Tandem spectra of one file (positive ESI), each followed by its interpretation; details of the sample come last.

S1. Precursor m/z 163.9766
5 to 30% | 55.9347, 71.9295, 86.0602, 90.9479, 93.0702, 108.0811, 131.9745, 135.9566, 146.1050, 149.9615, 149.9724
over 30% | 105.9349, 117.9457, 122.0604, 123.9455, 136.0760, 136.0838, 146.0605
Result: Reads as inorganic or metal-containing ion. Observed at 11.2 min.

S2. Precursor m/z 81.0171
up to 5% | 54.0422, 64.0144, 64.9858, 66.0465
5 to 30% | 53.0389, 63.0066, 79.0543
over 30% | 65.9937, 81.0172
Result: Neutral losses: H2O to 63.0066. Formula: undetermined. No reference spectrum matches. Observed at 11.3 min.

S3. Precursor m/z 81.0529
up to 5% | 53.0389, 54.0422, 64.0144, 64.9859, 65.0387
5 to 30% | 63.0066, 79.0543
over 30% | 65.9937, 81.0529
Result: Best ion formula, uncertain: C5H6N+. What was isolated is the M+1 isotope of that ion. Observed at 11.3 min.

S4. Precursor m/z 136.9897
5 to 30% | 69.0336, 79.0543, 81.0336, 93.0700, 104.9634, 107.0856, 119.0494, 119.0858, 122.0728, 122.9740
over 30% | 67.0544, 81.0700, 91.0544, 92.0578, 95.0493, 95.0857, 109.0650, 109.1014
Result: Neutral losses: CH4O to 104.9634. Formula: undetermined. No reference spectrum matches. Observed at 11.3 min.

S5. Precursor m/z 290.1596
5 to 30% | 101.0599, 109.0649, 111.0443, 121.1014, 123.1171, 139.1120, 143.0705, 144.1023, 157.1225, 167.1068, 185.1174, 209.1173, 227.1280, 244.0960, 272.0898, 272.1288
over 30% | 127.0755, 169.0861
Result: C13H24NO6+; most likely C13H20O6 as [M+NH4]+. No structure assigned. Observed at 11.3 min.
Peaks: m/z 227.1280 C12H19O4+ loss of CH5NO2; m/z 209.1173 C12H17O3+ loss of CH7NO3; m/z 185.1174 C10H17O3+; m/z 169.0861 C9H13O3+; m/z 167.1068 C10H15O2+; m/z 157.1225 C9H17O2+; m/z 143.0705 C7H11O3+; m/z 139.1120 C9H15O+; m/z 127.0755 C7H11O2+; m/z 123.1171 C9H15+; m/z 121.1014 C9H13+; m/z 111.0443 C6H7O2+; m/z 109.0649 C7H9O+; m/z 101.0599 C5H9O2+
Candidates for C13H20O6 [M+NH4]+, with the chance of each: 6,8-dioxotridecanedioic acid, O=C(O)CCCCC(=O)CC(=O)CCCCC(=O)O, p=0.05; CCC1CC(=O)OC(C)CC(=O)OC(C)CC(=O)O1, p=0.03; CC(C)(CC(=O)CC(=O)CC(C)(C)C(=O)O)C(=O)O (in silico), p=0.03; none of these, p=0.89

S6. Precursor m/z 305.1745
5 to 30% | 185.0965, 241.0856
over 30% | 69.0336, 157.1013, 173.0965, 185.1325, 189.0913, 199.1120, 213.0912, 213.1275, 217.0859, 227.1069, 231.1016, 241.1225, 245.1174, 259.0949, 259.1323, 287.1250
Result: Best ion formula, uncertain: C18H25O4+. Observed at 11.3 min.
Peaks: m/z 259.1323 C16H19O3+ loss of C2H6O; m/z 245.1174 C15H17O3+ loss of C3H8O; m/z 241.1225 C16H17O2+ loss of C2H8O2; m/z 231.1016 C14H15O3+ loss of C4H10O; m/z 227.1069 C15H15O2+ loss of C3H10O2; m/z 217.0859 C13H13O3+ loss of C5H12O; m/z 213.1275 C15H17O+ loss of C3H8O3; m/z 199.1120 C14H15O+; m/z 189.0913 C12H13O2+; m/z 185.1325 C14H17+; m/z 185.0965 C13H13O+; m/z 173.0965 C12H13O+; m/z 157.1013 C12H13+; m/z 69.0336 C4H5O+

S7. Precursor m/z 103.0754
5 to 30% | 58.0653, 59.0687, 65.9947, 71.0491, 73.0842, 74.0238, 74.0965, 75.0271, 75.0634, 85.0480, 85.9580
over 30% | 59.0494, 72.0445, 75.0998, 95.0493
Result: C5H11O2+; most likely C5H10O2 as [M+H]+. No structure assigned. Observed at 11.3 min.

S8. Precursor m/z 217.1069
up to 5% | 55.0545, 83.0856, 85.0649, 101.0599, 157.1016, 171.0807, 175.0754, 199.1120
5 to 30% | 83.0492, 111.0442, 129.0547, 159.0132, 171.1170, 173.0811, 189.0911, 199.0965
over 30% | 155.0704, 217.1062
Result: Tentatively Lactone G (AA-DEG), O=C1CCCCC(=O)OCCOCCO1 or a related isomer (C10H16O5, [M+H]+). Observed at 11.3 min.
Peaks: m/z 217.1062 C10H17O5+ (precursor); m/z 199.0965 C10H15O4+ loss of H2O; m/z 173.0811 C8H13O4+ loss of C2H4O; m/z 155.0704 C8H11O3+ loss of C2H6O2; m/z 129.0547 C6H9O3+ loss of C4H8O2; m/z 111.0442 C6H7O2+; m/z 101.0599 C5H9O2+; m/z 85.0649 C5H9O+; m/z 83.0856 C6H11+; m/z 83.0492 C5H7O+; m/z 55.0545 C4H7+
Candidates for C10H16O5 [M+H]+, with the chance of each: Lactone G (AA-DEG), O=C1CCCCC(=O)OCCOCCO1, p=0.45; none of these, p=0.55

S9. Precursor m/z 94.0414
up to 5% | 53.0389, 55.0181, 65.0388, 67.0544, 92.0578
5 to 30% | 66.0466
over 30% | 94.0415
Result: Neutral losses: CO to 66.0466. By mass alone: 65.0388 C5H5+, 53.0389 C4H5+. Formula: undetermined. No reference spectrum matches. Observed at 11.3 min.

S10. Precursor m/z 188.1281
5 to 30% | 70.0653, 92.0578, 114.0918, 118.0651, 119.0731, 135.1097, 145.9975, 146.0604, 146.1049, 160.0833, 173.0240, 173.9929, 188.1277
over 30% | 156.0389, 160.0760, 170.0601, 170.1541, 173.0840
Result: Ion formula C9H18NO3+; adduct and structure open. This scan alone may not settle the call. Observed at 11.4 min.

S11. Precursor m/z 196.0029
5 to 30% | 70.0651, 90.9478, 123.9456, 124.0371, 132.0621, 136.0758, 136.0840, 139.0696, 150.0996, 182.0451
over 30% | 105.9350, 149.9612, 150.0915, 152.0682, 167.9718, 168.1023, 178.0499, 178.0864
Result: Likely iron adduct ion: FeC4H12O5+. This scan alone may not settle the call. Observed at 11.4 min.

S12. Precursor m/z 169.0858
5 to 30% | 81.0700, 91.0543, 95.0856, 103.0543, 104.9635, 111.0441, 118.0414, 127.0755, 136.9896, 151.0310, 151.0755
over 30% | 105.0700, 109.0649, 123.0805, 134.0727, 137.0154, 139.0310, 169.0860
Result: C9H13O3+; most likely C9H12O3 as [M+H]+. No structure assigned. Observed at 11.4 min.
Peaks: m/z 169.0860 C9H13O3+ (precursor); m/z 151.0755 C9H11O2+ loss of H2O; m/z 134.0727 C9H10O+•; m/z 127.0755 C7H11O2+ loss of C2H2O; m/z 123.0805 C8H11O+ loss of CH2O2; m/z 118.0414 C8H6O+•; m/z 111.0441 C6H7O2+ loss of C3H6O; m/z 109.0649 C7H9O+ loss of C2H4O2; m/z 105.0700 C8H9+ loss of CH2O2 + H2O; m/z 103.0543 C8H7+ loss of CH6O3; m/z 95.0856 C7H11+ loss of C2H2O3; m/z 91.0543 C7H7+ loss of C2H6O3; m/z 81.0700 C6H9+ loss of C3H4O3

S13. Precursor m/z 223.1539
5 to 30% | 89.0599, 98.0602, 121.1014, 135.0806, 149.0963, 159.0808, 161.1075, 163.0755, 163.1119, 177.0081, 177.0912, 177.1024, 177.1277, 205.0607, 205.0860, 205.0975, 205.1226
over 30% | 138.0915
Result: Ion formula C10H23O5+; adduct and structure open. This scan alone may not settle the call. Much of the strong signal is not assigned to this ion. Observed at 11.4 min.

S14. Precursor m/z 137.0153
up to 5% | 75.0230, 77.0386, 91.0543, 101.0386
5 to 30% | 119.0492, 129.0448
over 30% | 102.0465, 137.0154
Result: Best ion formula, uncertain: C8H6Cl+. Observed at 11.4 min.
Peaks: m/z 137.0154 C8H6Cl+ (precursor); m/z 102.0465 C8H6+•

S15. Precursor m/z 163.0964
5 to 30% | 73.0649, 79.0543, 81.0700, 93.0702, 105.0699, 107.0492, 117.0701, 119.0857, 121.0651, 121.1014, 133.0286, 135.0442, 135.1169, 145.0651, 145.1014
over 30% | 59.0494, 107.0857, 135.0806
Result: By mass alone: 73.0649 C4H9O+, 59.0494 C3H7O+. Formula: undetermined. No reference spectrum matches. Observed at 11.4 min.

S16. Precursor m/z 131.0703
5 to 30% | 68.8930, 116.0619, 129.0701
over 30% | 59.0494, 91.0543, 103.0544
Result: Best ion formula, uncertain: C6H11O3+. This scan alone may not settle the call. Observed at 11.4 min.

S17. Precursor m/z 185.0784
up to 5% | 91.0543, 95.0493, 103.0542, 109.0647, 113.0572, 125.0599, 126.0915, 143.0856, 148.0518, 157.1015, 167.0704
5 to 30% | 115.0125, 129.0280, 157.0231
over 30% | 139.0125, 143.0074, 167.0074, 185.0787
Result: Best ion formula, uncertain: C7H14NaO4+. Another ion of the same compound would help confirm this. Much of the strong signal is not assigned to this ion. Observed at 11.4 min.

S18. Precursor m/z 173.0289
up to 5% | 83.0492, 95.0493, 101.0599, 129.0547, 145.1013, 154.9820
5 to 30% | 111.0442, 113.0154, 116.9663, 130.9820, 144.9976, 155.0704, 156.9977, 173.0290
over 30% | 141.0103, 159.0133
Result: Formula: undetermined. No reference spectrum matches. Observed at 11.5 min.

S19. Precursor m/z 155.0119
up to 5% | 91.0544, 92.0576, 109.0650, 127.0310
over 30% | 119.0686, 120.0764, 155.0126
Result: Likely iron adduct ion: FeCH11N2O3+. This scan alone may not settle the call. Observed at 11.5 min.

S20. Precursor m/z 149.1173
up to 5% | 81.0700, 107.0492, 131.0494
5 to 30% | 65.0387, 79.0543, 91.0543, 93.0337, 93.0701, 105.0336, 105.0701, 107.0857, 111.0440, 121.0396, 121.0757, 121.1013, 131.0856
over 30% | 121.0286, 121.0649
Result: Formula: undetermined. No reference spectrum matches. Observed at 11.5 min.

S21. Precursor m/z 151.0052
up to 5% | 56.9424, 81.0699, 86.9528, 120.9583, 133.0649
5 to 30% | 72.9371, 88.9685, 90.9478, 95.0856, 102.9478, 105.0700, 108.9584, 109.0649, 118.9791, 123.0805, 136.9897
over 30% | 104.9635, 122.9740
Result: Reads as inorganic or metal-containing ion. Observed at 11.5 min.

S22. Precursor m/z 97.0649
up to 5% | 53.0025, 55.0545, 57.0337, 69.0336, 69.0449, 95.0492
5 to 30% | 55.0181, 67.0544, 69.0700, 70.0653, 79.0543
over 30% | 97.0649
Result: Neutral losses: H2O to 79.0543, CO to 69.0700, CH2O to 67.0544, C3H6 to 55.0181. By mass alone: 95.0492 C6H7O+, 79.0543 C6H7+, 69.0700 C5H9+, 69.0449 C3H5N2+, 69.0336 C4H5O+, 67.0544 C5H7+, 55.0545 C4H7+, 55.0181 C3H3O+. Formula: undetermined. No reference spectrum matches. Observed at 11.6 min.

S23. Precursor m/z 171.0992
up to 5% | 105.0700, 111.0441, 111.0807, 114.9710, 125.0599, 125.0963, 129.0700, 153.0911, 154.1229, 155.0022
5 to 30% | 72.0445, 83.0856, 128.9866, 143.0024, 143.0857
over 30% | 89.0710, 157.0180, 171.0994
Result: By mass alone: 111.0441 C6H7O2+. Formula: undetermined. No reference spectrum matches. Observed at 11.6 min.

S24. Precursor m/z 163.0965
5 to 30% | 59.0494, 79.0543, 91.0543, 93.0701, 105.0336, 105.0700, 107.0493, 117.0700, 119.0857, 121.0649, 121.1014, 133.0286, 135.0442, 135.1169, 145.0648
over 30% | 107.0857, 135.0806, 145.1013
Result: By mass alone: 59.0494 C3H7O+. Formula: undetermined. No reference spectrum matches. Observed at 11.6 min.

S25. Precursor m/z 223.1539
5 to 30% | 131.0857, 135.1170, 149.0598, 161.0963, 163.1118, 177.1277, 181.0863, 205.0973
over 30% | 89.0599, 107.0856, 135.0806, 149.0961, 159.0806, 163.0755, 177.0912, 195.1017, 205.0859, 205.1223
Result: By mass alone: 89.0599 C4H9O2+. Commonly read as 89.0599 (polyethylene glycol unit), though other structures fit. Formula: undetermined. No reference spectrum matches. Observed at 11.6 min.

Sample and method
MS platform: Q Exactive HF
Preparation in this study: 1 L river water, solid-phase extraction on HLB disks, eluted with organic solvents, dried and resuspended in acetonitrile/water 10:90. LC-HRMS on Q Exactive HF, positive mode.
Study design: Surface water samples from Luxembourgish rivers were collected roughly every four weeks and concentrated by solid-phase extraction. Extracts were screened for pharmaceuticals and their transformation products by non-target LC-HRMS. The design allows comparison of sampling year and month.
Setting: river, Luxembourg monitoring
Method: LC-HRMS Q Exactive HF, positive mode
Material: river surface water
Extract: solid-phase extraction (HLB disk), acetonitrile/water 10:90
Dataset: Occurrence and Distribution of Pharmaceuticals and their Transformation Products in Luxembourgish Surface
